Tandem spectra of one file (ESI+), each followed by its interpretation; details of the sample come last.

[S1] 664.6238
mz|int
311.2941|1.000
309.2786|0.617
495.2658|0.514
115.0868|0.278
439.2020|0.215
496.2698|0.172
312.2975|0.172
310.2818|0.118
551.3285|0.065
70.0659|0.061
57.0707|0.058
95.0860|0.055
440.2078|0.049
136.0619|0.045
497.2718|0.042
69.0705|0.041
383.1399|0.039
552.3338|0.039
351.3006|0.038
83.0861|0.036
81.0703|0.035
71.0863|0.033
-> Likely formula C42H82NO4 ([M]+, ion C42H82NO4+). It comes off at 21.8 min.

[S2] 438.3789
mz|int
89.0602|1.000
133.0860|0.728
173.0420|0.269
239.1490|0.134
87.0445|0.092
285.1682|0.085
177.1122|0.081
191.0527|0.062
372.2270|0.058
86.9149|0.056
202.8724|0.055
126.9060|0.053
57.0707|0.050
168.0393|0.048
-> Likely formula C23H48O6 ([M+NH4]+, ion C23H52NO6+). Class: Organooxygen compounds. It comes off at 21.9 min.
Candidates for C23H48O6 [M+NH4]+, with the chance of each: 2-[2-[2-[2-(2-tridecoxyethoxy)ethoxy]ethoxy]ethoxy]ethanol, CCCCCCCCCCCCCOCCOCCOCCOCCOCCO 19%; CCCCCCCCCCCC(C)OCCOCCOCCOCCOCCO (in silico) 13%; not listed 68%
Peak assignments: 57.0707: C4H9+; 87.0445: C4H7O2+; 239.1490: C10H23O6+

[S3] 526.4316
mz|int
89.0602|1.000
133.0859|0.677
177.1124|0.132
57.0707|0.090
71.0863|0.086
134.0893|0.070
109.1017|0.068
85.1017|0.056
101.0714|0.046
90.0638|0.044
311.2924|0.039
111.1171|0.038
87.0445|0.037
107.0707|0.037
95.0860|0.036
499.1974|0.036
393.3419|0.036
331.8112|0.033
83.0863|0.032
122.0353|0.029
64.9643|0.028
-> [M+NH4]+ of C27H56O8; a weak lead is CCCCCCCCCCCCCOCCOCCOCCOCCOCCOCCOCCO or something close to it. It comes off at 21.8 min.
Candidates for C27H56O8 [M+NH4]+, with the chance of each: CCCCCCCCCCCCCOCCOCCOCCOCCOCCOCCOCCO 39%; CC(C)CCCCCCCCCCOCCOCCOCCOCCOCCOCCOCCO 4%; not listed 57%
Peak assignments: 57.0707: C4H9+; 71.0863: C5H11+; 85.1017: C6H13+; 109.1017: C8H13+

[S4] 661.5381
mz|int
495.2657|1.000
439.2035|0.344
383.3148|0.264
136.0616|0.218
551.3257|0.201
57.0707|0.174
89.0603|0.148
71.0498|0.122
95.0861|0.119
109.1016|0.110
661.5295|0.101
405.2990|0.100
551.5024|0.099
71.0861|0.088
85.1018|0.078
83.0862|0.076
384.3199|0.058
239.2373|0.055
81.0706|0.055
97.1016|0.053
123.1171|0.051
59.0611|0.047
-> Ion formula C39H74NaO6+; adduct and structure open. Some main peaks are unassigned, so the spectrum may be mixed. It comes off at 21.7 min.

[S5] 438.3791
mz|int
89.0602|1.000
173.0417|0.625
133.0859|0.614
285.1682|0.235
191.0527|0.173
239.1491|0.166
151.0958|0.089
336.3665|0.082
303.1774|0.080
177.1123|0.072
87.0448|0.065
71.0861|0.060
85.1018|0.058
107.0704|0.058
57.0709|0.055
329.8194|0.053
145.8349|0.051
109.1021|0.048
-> Likely formula C23H48O6 ([M+NH4]+, ion C23H52NO6+). Class: Organooxygen compounds. This scan alone may not settle the call. It comes off at 21.7 min.
Candidates for C23H48O6 [M+NH4]+, with the chance of each: 2-[2-[2-[2-(2-tridecoxyethoxy)ethoxy]ethoxy]ethoxy]ethanol, CCCCCCCCCCCCCOCCOCCOCCOCCOCCO 15%; CCCCCCCCCCCC(C)OCCOCCOCCOCCOCCO (in silico) 11%; not listed 74%
Peak assignments: 57.0709: C4H9+; 71.0861: C5H11+; 85.1018: C6H13+; 87.0448: C4H7O2+; 107.0704: C4H11O3+; 109.1021: C8H13+; 239.1491: C10H23O6+

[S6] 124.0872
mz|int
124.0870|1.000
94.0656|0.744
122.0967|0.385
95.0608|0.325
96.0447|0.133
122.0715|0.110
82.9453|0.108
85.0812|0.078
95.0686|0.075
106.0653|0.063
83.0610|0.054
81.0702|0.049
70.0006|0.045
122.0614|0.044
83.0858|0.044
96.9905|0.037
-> Ion formula C6H10N3+; adduct and structure open. It comes off at 21.7 min.

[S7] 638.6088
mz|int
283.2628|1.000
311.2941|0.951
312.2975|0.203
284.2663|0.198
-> Tentative composition C40H80NO4+. It comes off at 21.7 min.

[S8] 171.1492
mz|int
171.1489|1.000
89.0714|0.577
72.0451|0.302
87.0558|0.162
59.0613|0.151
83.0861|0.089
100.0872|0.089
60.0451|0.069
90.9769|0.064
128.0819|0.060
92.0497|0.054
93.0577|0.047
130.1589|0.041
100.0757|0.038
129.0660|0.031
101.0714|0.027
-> Likely formula C9H18N2O ([M+H]+, ion C9H19N2O+). It comes off at 21.7 min.
Peak assignments: 59.0613: C2H7N2+; 60.0451: C2H6NO+; 72.0451: C3H6NO+; 83.0861: C6H11+; 87.0558: C3H7N2O+; 89.0714: C3H9N2O+; 92.0497: C6H6N+; 100.0757: C5H10NO+; 101.0714: C4H9N2O+; 171.1489: C9H19N2O+ (precursor)

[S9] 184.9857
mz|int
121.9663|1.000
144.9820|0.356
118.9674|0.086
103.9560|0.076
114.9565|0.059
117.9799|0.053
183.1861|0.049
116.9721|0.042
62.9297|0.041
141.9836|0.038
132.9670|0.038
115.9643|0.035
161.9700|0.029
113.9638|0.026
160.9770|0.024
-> Likely inorganic or metal-containing ion. It comes off at 21.7 min.

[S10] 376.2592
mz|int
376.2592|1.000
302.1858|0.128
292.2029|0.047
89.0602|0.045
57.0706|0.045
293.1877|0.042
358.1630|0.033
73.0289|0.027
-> Tentative composition C21H34N3O3+. It comes off at 21.8 min.

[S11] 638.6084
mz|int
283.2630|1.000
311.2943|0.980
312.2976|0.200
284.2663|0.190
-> Tentative composition C40H80NO4+. It comes off at 21.9 min.
Peak assignments: 283.2630: C18H35O2+; 311.2943: C20H39O2+

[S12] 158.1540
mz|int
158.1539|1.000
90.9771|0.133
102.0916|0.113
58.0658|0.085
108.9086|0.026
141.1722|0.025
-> Likely formula C9H19NO ([M+H]+, ion C9H20NO+). It comes off at 21.9 min.
Peak assignments: 58.0658: C3H8N+; 102.0916: C5H12NO+; 158.1539: C9H20NO+ (precursor)

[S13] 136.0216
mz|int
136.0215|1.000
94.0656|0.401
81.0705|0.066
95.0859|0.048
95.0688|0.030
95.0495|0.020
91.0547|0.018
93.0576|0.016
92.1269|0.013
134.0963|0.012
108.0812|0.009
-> Tentative composition C7H6NS+. The call may need more than this one scan. It comes off at 21.9 min.

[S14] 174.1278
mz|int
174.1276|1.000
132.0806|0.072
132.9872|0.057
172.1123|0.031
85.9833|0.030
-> Likely formula C12H15N ([M+H]+, ion C12H16N+). It comes off at 21.7 min.

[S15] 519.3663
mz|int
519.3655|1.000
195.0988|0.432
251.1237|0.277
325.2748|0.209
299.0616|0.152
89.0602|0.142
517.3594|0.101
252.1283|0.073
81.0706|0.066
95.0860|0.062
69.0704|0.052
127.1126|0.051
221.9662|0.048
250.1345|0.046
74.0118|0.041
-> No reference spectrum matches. Formula: undetermined. Fragments with one fitting formula: 95.0860 C7H11+, 89.0602 C4H9O2+, 69.0704 C5H9+. Possible markers: 89.0602 (polyethylene glycol unit). It comes off at 21.7 min.

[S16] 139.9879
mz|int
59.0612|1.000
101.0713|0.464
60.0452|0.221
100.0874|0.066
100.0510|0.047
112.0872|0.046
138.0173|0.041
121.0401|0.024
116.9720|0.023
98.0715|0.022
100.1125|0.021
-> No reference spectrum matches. Formula: undetermined. It comes off at 21.8 min.

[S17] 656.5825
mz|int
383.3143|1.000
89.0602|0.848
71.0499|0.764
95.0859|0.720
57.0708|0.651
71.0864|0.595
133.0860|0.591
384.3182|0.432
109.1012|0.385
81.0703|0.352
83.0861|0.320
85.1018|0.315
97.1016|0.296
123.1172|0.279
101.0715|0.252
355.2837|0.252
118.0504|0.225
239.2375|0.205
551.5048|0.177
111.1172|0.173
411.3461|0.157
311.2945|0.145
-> Ion formula C39H78NO6+; adduct and structure open. Class: Glycerolipids. It comes off at 21.9 min.
Peak assignments: 57.0708: C4H9+; 71.0499: C4H7O+; 71.0864: C5H11+; 81.0703: C6H9+; 83.0861: C6H11+; 85.1018: C6H13+; 95.0859: C7H11+; 97.1016: C7H13+; 109.1012: C8H13+; 111.1172: C8H15+; 123.1172: C9H15+; 239.2375: C16H31O+; 311.2945: C20H39O2+; 551.5048: C35H67O4+

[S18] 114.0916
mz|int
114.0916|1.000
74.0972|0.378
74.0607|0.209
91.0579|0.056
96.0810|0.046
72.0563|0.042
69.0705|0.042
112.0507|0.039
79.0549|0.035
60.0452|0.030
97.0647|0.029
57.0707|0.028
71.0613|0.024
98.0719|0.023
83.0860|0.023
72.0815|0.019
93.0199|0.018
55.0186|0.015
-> Tentative composition C6H12NO+. It comes off at 21.9 min.
Peak assignments: 55.0186: C3H3O+; 57.0707: C4H9+; 60.0452: C2H6NO+; 69.0705: C5H9+; 72.0815: C4H10N+; 74.0607: C3H8NO+; 79.0549: C6H7+; 96.0810: C6H10N+; 97.0647: C6H9O+; 114.0916: C6H12NO+ (precursor)

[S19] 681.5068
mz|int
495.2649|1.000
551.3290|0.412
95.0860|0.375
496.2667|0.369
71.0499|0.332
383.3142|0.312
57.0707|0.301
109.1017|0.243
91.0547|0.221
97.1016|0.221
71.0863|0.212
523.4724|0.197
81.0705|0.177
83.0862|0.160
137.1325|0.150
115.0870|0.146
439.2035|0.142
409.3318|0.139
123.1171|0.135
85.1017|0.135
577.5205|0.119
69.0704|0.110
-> Likely formula C41H70O6 ([M+Na]+, ion C41H70NaO6+). Class: Glycerolipids. This ion alone may not settle the call. It comes off at 21.7 min.
Peak assignments: 57.0707: C4H9+; 69.0704: C5H9+; 71.0499: C4H7O+; 71.0863: C5H11+; 81.0705: C6H9+; 83.0862: C6H11+; 85.1017: C6H13+; 91.0547: C7H7+; 95.0860: C7H11+; 97.1016: C7H13+; 109.1017: C8H13+; 123.1171: C9H15+; 137.1325: C10H17+; 383.3142: C21H44NaO4+; 409.3318: C25H45O4+; 523.4724: C33H63O4+; 577.5205: C37H69O4+

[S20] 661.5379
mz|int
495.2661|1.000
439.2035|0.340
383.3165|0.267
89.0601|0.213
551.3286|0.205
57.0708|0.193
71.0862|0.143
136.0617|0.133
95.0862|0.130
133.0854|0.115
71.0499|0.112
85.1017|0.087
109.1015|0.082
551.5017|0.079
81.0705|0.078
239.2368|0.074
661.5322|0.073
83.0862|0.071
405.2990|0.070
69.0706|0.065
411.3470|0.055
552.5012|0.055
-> Ion formula C39H74NaO6+; adduct and structure open. Some main peaks are unassigned, so the spectrum may be mixed. It comes off at 21.9 min.

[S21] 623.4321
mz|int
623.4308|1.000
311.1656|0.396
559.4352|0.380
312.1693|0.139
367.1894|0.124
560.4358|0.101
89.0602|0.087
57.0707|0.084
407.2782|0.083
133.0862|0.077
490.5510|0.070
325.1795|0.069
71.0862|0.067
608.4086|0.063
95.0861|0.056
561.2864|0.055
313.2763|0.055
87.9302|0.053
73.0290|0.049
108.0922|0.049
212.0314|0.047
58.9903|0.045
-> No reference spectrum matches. Formula: undetermined. Fragments with one fitting formula: 133.0862 C6H13O3+, 95.0861 C7H11+, 89.0602 C4H9O2+, 73.0290 C3H5O2+. Possible markers: 133.0862 (polyethylene glycol unit), 89.0602 (polyethylene glycol unit). It comes off at 21.7 min.

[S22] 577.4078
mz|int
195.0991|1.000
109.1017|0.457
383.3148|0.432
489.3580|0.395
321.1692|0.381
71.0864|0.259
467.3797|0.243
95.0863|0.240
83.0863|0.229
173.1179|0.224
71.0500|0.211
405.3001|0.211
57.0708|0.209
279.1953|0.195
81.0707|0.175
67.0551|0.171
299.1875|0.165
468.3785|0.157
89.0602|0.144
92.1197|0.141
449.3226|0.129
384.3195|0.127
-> Tentative composition C32H58NaO7+. It comes off at 21.9 min.
Peak assignments: 57.0708: C4H9+; 67.0551: C5H7+; 71.0500: C4H7O+; 71.0864: C5H11+; 81.0707: C6H9+; 83.0863: C6H11+; 95.0863: C7H11+; 109.1017: C8H13+; 173.1179: C9H17O3+; 195.0991: C9H16NaO3+; 279.1953: C17H27O3+; 383.3148: C21H44NaO4+; 405.3001: C25H41O4+; 489.3580: C30H49O5+

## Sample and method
Sample origin: Streptomyces nojiriensis
Mass spectrometer: Q Exactive HF
Study design: Test upload of LC-MS data from Streptomyces nojiriensis, strain JCM3382, with three runs that appear to be replicates.
Strain: JCM3382
Study: Test upload 20210730 test Data set
